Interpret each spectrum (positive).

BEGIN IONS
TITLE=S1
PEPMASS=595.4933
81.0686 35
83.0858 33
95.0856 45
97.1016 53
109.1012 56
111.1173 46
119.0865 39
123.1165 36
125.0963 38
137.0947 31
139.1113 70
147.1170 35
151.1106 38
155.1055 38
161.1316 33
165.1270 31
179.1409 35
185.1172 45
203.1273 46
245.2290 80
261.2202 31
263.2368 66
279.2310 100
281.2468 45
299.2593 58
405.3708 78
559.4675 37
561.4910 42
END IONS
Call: Best ion formula, uncertain: C36H67O6+. It comes off at 588 s.
Peaks: 281.2468 = C18H33O2+; 279.2310 = C18H31O2+; 263.2368 = C18H31O+; 261.2202 = C18H29O+; 203.1273 = C10H19O4+; 185.1172 = C10H17O3+; 165.1270 = C11H17O+; 161.1316 = C12H17+; 147.1170 = C11H15+; 139.1113 = C9H15O+; 125.0963 = C8H13O+; 123.1165 = C9H15+; 119.0865 = C9H11+; 111.1173 = C8H15+; 109.1012 = C8H13+; 97.1016 = C7H13+; 95.0856 = C7H11+; 83.0858 = C6H11+

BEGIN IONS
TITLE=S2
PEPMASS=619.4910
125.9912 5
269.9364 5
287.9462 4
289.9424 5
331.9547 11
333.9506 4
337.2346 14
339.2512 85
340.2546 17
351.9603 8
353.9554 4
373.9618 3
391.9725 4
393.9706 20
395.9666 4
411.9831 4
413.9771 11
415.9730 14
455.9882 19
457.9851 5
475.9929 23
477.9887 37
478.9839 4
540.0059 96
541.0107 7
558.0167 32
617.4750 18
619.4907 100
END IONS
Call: Best ion formula, uncertain: C36H68NaO6+. Another ion of the same compound would help confirm this. Some main peaks are unassigned, so the spectrum may be mixed. It comes off at 589 s.

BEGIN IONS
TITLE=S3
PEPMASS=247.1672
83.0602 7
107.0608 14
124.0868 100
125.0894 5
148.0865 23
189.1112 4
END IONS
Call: Best ion formula, uncertain: C12H19N6+. (p = 0.74). It comes off at 590 s.
Peaks: 148.0865 = C8H10N3+ loss of C4H9N3; 124.0868 = C6H10N3+; 107.0608 = C6H7N2+; 83.0602 = C4H7N2+

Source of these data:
Source: Homo sapiens
MS platform: maXis
Material: blood plasma
Clinical group: depression
Method: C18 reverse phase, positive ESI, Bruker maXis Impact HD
Extract: ethanol-water (9:1)
Dataset: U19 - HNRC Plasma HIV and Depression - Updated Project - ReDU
